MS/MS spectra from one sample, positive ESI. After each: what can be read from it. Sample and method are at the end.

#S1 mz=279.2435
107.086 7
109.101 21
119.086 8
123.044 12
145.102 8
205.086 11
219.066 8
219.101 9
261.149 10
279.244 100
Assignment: Low-mass fragments fit 119.086 C9H11+, 109.101 C8H13+, 107.086 C8H11+. Eluted at 407 s.

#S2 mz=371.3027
81.070 12 C6H9+
95.086 10 C7H11+
119.086 11 C9H11+
154.159 25 C10H20N+
209.202 26 C13H25N2+
224.200 11
266.223 10 C15H28N3O+
284.223 18 C16H30NO3+ loss of C3H9N3
339.132 74
371.303 100 C19H39N4O3+ (precursor)
Assignment: C19H39N4O3+; most likely C19H38N4O3 as [M+H]+. No structure assigned. This scan alone may not settle the call. Confidence 0.73. Eluted at 417 s.

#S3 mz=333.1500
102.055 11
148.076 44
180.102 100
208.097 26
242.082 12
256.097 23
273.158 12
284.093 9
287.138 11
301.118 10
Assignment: Low-mass fragments fit 102.055 C4H8NO2+. Eluted at 406 s.

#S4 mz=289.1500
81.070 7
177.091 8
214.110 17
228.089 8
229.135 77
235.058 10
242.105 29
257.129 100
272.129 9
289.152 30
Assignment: Low-mass fragments fit 81.070 C6H9+. Eluted at 411 s.

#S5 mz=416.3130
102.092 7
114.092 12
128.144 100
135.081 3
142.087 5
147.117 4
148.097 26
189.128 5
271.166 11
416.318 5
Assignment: Ranked ion formulas (unconfirmed): C21H42N3O5+ (81% of fragment height). Low-mass fragments fit 148.097 C6H14NO3+, 142.087 C7H12NO2+, 128.144 C8H18N+, 114.092 C6H12NO+, 102.092 C5H12NO+. Eluted at 418 s.

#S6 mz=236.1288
105.070 31 C8H9+ from *CCc1ccccc1
159.066 4
162.092 100 C10H12NO+ from *C(=O)N(C)CCc1ccccc1
204.102 12 C12H14NO2+ loss of CH4O
236.128 21 C13H18NO3+ (precursor)
Assignment: Likely methyl 3-[methyl(2-phenylethyl)amino]-3-oxopropanoate, COC(=O)CC(=O)N(C)CCc1ccccc1 (C13H17NO3, [M+H]+). Class: Benzene and substituted derivatives. Confidence 0.76. Eluted at 405 s.
Possible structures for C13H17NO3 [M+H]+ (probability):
- methyl 3-[methyl(2-phenylethyl)amino]-3-oxopropanoate, COC(=O)CC(=O)N(C)CCc1ccccc1 76%
- other 24%

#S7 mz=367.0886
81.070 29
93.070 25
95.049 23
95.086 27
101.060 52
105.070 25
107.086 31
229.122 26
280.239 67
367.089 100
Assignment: Low-mass fragments fit 107.086 C8H11+, 105.070 C8H9+, 101.060 C5H9O2+, 95.086 C7H11+, 95.049 C6H7O+, 93.070 C7H9+, 81.070 C6H9+. Eluted at 414 s.

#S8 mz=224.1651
81.034 38 C5H5O+
150.092 47 C9H12NO+ loss of C4H10O
164.107 35 C10H14NO+ loss of C3H8O
166.087 17 C9H12NO2+ loss of C4H10
168.066 16
171.117 13 C13H15+ loss of 2 H2O + NH3
181.110 23 C10H15NO2+•
192.102 100
206.118 20
207.139 55 C13H19O2+ loss of NH3
Assignment: The ion is C13H22NO2+. Confidence 0.91. Eluted at 409 s.

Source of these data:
Source given for the study: environmental samples
Acquired on: Q Exactive
Run details: material: reef seawater dissolved organic matter (PPL extract); extract: solid-phase extraction (PPL); setting: coral reef, Moorea
Project: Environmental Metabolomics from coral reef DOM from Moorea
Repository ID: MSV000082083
